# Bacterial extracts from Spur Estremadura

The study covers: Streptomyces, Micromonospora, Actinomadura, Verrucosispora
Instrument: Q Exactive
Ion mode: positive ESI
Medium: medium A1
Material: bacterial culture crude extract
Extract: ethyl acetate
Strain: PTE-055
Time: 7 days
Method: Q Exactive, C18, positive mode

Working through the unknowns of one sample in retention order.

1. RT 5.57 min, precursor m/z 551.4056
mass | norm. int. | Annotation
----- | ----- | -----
84.0814 | 325 | C5H10N+
86.0972 | 36 | 
94.0529 | 33 | 
102.0918 | 124 | C5H12NO+
119.1183 | 34 | 
120.0832 | 33 | 
144.1020 | 66 | C7H14NO2+
153.8704 | 30 | 
161.1283 | 555 | C7H17N2O2+
166.1029 | 31 | 
175.1123 | 34 | 
199.1467 | 40 | 
209.1316 | 71 | 
227.1422 | 71 | 
227.1788 | 60 | C17H23+
243.1716 | 97 | C12H23N2O3+
275.9030 | 34 | 
307.2876 | 51 | 
307.3333 | 129 | 
307.3708 | 83 | 
319.2421 | 115 | 
337.2519 | 218 | 
397.7865 | 32 | 
437.3473 | 59 | 
455.3626 | 251 | C29H47N2O2+
497.3735 | 999 | C31H49N2O3+
515.3829 | 297 | C31H51N2O4+
533.3925 | 114 | 
551.4047 | 217 | C31H55N2O6+ precursor
ID: Likely formula C31H54N2O6 ([M+H]+, ion C31H55N2O6+). Class: Steroids and steroid derivatives. Confidence 0.86.
Ranked candidates for C31H54N2O6 [M+H]+: Murecholamide, CC(=O)N(O)CCCCCNC(=O)CCC(C)C1CCC2C3C(O)CC4CC(O)CCC4(C)C3CC(O)C12C 44%; none of these 56%

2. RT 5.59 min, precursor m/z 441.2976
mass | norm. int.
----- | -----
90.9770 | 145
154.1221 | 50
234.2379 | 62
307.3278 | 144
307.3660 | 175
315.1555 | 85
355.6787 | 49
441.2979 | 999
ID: Best ion formula, uncertain: C26H42NaO4+. This scan alone may not settle the call.

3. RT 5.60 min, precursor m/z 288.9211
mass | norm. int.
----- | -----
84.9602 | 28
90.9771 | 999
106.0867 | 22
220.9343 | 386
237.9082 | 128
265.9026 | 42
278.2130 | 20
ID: Reads as inorganic or metal-containing ion. Confidence 0.80.

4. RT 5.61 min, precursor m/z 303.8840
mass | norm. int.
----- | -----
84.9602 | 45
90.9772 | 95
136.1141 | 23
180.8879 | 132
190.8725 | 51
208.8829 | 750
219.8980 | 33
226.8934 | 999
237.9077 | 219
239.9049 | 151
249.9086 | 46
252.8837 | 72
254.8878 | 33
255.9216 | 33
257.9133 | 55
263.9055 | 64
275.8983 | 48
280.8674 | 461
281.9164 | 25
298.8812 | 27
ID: Reads as inorganic or metal-containing ion. Confidence 0.80.

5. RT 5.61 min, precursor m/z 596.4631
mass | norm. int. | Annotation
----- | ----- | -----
84.0814 | 305 | C5H10N+
86.0969 | 80 | C5H12N+
102.0917 | 119 | C5H12NO+
119.1173 | 40 | 
134.9328 | 32 | 
144.1017 | 69 | C7H14NO2+
161.1283 | 383 | C7H17N2O2+
209.1324 | 67 | C16H17+
227.1418 | 53 | 
243.1704 | 78 | C12H23N2O3+
295.2368 | 34 | 
307.2901 | 59 | 
307.3315 | 127 | 
307.3666 | 106 | 
319.2423 | 102 | C24H31+
337.2517 | 226 | 
362.3168 | 32 | 
455.3633 | 235 | 
497.3733 | 999 | C31H49N2O3+
497.4462 | 56 | 
515.3839 | 455 | C31H51N2O4+
524.6703 | 32 | 
533.3927 | 223 | 
548.4133 | 37 | 
551.4056 | 451 | C31H55N2O6+
ID: Likely formula C33H58N2O6 ([M+NH4]+, ion C33H62N3O6+). Confidence 0.83.

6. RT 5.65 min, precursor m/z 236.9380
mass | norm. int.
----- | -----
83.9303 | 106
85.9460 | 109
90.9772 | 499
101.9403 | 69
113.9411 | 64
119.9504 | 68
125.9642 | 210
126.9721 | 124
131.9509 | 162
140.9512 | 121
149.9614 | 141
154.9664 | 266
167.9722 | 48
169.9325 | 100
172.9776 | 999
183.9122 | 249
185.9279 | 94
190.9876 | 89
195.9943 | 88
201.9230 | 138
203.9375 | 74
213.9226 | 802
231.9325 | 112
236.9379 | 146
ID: Reads as inorganic or metal-containing ion. Confidence 0.80.

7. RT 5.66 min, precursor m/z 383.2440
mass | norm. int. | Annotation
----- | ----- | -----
83.0860 | 22 | 
91.0547 | 420 | C7H7+ benzyl/tropylium
98.0968 | 24 | 
100.1125 | 41 | C6H14N+
108.0811 | 245 | C7H10N+ (piece *NCc1ccccc1)
117.1388 | 31 | 
126.0915 | 45 | C7H12NO+
143.1179 | 999 | C7H15N2O+
250.1912 | 156 | C14H24N3O+ (piece *NCCCCCCNC(=O)NCc1ccccc1)
276.1704 | 392 | C15H22N3O2+ (piece *C(=O)NCCCCCCNC(=O)NCc1ccccc1)
383.2436 | 41 | C22H31N4O2+ precursor
ID: [M+H]+ of C22H30N4O2, probably 1-benzyl-3-[6-(benzylcarbamoylamino)hexyl]urea, O=C(NCCCCCCNC(=O)NCc1ccccc1)NCc1ccccc1. Class: Benzene and substituted derivatives. Confidence 0.74.
Ranked candidates for C22H30N4O2 [M+H]+: 1-benzyl-3-[6-(benzylcarbamoylamino)hexyl]urea, O=C(NCCCCCCNC(=O)NCc1ccccc1)NCc1ccccc1 74%; none of these 26%

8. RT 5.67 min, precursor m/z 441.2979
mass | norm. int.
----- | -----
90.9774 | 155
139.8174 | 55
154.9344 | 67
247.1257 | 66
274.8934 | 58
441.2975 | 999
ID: Best ion formula, uncertain: C26H42NaO4+. This scan alone may not settle the call.

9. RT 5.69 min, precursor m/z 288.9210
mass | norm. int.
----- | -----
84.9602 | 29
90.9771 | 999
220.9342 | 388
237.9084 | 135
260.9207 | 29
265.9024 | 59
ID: Reads as inorganic or metal-containing ion. Confidence 0.80.

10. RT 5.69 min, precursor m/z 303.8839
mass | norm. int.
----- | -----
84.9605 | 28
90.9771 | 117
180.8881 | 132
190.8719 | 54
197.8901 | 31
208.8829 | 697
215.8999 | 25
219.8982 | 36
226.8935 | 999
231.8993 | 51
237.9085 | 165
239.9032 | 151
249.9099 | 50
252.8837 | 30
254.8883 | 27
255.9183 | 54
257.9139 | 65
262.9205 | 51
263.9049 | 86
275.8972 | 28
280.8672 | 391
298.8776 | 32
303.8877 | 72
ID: Reads as inorganic or metal-containing ion. Confidence 0.80.

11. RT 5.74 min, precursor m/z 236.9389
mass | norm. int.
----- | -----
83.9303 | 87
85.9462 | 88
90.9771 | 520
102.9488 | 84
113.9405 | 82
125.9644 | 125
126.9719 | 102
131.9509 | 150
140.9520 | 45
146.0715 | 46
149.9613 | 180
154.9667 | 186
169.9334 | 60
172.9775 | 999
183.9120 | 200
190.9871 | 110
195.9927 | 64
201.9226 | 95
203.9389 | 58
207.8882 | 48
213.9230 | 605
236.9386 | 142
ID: Reads as inorganic or metal-containing ion. Confidence 0.80.

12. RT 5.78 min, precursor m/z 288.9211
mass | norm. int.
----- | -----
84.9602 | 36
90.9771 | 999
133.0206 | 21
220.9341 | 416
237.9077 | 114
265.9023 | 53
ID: Reads as inorganic or metal-containing ion. Confidence 0.80.

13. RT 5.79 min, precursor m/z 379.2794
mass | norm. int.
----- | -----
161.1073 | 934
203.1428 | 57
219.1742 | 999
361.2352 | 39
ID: Candidate ion formulas, none certain: C18H39N2O6+ 0.59. If C18H39N2O6+: assigned ions: 219.1742 C15H23O+, 203.1428 C14H19O+, 161.1073 C10H13N2+.

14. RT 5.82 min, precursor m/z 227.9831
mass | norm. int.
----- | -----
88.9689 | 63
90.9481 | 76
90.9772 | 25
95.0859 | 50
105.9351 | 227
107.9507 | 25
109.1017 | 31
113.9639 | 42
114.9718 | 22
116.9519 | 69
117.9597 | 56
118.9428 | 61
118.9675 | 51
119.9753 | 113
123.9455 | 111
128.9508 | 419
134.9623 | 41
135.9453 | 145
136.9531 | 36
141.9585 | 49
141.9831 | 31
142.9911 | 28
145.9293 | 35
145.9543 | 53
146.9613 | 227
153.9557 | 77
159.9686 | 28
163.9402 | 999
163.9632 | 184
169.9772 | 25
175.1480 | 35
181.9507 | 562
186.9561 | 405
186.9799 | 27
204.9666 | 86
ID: Reads as inorganic or metal-containing ion. Confidence 0.80.

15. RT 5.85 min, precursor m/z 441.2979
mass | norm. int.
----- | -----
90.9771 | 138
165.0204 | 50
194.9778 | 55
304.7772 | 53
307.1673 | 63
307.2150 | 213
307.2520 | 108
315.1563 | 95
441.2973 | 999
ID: Best ion formula, uncertain: C26H42NaO4+. This scan alone may not settle the call.

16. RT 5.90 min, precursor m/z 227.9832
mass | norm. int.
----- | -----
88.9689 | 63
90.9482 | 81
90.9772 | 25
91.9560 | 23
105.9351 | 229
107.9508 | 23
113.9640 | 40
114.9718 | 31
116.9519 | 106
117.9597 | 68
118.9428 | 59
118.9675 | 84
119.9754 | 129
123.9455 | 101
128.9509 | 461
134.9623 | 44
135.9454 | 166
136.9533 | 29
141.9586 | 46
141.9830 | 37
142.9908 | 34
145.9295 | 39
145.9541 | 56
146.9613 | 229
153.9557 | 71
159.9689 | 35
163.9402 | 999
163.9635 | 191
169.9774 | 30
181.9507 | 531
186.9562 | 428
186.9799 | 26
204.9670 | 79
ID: Reads as inorganic or metal-containing ion. Confidence 0.80.
